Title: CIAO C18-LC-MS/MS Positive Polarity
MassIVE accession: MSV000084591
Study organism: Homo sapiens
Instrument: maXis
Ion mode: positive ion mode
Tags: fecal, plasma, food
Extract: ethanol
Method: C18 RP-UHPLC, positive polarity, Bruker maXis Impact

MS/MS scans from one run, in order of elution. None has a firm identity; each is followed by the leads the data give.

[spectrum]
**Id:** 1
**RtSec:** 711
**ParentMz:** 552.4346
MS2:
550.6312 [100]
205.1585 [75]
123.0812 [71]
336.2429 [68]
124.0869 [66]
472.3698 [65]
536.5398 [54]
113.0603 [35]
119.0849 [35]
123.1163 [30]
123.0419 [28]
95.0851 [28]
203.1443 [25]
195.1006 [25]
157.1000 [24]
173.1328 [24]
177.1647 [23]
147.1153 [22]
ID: Low-mass fragments fit 124.0869 C6H10N3+, 123.1163 C9H15+, 119.0849 C9H11+, 95.0851 C7H11+.

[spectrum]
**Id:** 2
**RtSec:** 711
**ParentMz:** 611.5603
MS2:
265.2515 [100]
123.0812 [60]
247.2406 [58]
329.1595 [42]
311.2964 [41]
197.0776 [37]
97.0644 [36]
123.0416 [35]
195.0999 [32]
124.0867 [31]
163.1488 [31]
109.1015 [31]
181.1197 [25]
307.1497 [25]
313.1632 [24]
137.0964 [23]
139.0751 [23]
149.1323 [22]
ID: Best ion formula, uncertain: C38H75O5+. A better scan would help confirm this.

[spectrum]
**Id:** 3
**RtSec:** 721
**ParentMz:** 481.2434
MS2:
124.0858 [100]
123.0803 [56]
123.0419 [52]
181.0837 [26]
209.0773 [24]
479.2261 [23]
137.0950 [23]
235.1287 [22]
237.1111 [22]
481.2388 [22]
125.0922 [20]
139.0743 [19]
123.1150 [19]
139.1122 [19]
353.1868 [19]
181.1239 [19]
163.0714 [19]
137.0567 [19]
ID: Unknown.
